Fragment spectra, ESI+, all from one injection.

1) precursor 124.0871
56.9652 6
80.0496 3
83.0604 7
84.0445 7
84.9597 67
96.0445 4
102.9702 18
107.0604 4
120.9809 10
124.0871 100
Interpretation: Ion formula probably C6H10N3+. The call may need more than this one scan. Retention 4.6 min.

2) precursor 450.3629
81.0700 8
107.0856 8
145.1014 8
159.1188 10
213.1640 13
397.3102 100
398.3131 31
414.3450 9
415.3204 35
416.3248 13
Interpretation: Fragments with one fitting formula: 145.1014 C11H13+, 107.0856 C8H11+, 81.0700 C6H9+. Retention 4.6 min.

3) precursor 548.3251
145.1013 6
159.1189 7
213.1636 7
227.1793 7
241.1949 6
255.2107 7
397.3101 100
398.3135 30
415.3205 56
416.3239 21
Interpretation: Likely formula C27H46O8S ([M+NH4]+, ion C27H50NO8S+). Retention 4.6 min.

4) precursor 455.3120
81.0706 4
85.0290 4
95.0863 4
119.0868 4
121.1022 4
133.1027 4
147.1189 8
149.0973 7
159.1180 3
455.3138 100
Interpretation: Ion formula probably C27H44NaO4+. Retention 4.6 min.

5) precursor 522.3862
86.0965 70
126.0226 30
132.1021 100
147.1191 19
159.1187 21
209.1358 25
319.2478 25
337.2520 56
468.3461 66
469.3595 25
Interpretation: Fragments with one fitting formula: 132.1021 C6H14NO2+, 86.0965 C5H12N+. Retention 4.6 min.

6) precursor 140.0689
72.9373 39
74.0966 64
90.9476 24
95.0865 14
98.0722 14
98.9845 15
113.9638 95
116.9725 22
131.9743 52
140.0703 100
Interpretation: Unassigned. Retention 4.6 min.

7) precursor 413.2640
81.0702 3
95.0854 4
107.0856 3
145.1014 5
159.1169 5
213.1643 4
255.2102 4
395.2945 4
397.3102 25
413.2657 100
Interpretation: Composition C24H38NaO4+; not identified further. Class: Steroids and steroid derivatives. Retention 4.6 min.
Peaks: 413.2657 precursor | 255.2102 C19H27+ (loss of C5H11NaO4) | 213.1643 C16H21+ | 159.1169 C12H15+ | 145.1014 C11H13+ | 107.0856 C8H11+ | 95.0854 C7H11+ | 81.0702 C6H9+

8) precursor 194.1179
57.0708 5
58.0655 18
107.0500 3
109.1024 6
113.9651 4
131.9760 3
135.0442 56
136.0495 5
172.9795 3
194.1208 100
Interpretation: Mass differences fit C3H9N to 135.0442. Formula candidates: C11H16NO2+, score 0.82. Top candidate: [M+H]+ of C11H15NO2. Assuming C11H16NO2+: fragment formulas: 135.0442 C8H7O2+, 107.0500 C7H7O+, 58.0655 C3H8N+, 57.0708 C4H9+. Retention 4.6 min.

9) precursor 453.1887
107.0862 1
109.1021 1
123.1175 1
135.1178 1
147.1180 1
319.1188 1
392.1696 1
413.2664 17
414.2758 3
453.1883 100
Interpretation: Ion formula probably C24H30NaO7+. This ion alone may not settle the call. Retention 4.6 min.

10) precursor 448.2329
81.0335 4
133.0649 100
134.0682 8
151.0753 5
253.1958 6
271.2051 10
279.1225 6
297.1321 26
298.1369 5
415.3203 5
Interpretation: Likely formula C24H30O7 ([M+NH4]+, ion C24H34NO7+). Class: Benzene and substituted derivatives. Retention 4.7 min.
Peaks: 297.1321 C15H21O6+ (loss of C9H13NO) | 279.1225 C15H19O5+ (loss of C9H15NO2) | 271.2051 C19H27O+ (loss of C5H7NO6) | 253.1958 C19H25+ (loss of C5H9NO7) | 151.0753 C9H11O2+ | 133.0649 C9H9O+ | 81.0335 C5H5O+

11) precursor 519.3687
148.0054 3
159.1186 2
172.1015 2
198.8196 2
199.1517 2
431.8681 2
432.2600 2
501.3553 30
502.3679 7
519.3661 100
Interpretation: Ion formula probably C29H52NaO6+. A better scan would help confirm this. Retention 4.7 min.
Peaks: 519.3661 precursor | 501.3553 C29H50NaO5+ (loss of H2O)

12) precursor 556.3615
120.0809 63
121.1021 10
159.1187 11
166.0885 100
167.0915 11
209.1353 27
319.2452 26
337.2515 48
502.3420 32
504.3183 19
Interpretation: Composition C33H50NO6+; not identified further. Much of the strong signal is not assigned to this ion. Retention 4.7 min.

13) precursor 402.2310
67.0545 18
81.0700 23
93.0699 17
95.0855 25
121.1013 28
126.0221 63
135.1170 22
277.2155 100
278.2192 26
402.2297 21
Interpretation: Tentatively the lipid FA 18:3;O amide of taurine (C20H35NO5S, [M+H]+). Retention 4.7 min.
Peaks: 402.2297 precursor | 277.2155 C18H29O2+ (loss of C2H7NO3S) | 135.1170 C10H15+ | 126.0221 C2H8NO3S+ | 121.1013 C9H13+ | 95.0855 C7H11+ | 93.0699 C7H9+ | 81.0700 C6H9+ | 67.0545 C5H7+

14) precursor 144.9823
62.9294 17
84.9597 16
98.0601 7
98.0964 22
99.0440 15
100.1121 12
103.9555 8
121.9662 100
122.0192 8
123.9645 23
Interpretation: Likely inorganic or metal-containing ion. Retention 4.7 min.

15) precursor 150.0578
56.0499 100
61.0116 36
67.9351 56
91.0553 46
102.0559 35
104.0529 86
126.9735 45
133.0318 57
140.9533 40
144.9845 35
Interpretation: Methionine, CSCCC(N)C(=O)O; C5H11NO2S, [M+H]+. No standard was run. Retention 4.7 min.

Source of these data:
Source: Mus musculus
Acquired on: Q-Exactive
Preparation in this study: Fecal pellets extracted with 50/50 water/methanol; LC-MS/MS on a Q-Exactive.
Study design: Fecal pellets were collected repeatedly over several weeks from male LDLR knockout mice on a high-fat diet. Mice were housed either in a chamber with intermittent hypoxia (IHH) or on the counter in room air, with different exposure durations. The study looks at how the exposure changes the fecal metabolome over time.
Sample: setting: On counter; time: collection 14; extract: 50/50 water/methanol; cage: 4; material: feces; dose: 8 weeks; latitude and longitude as deposited: 32.84 N, 117.26 W; genotype: LDLR knockout; medium: high-fat diet; treatment: room air control
Title: Mouse Fecal Metabolites
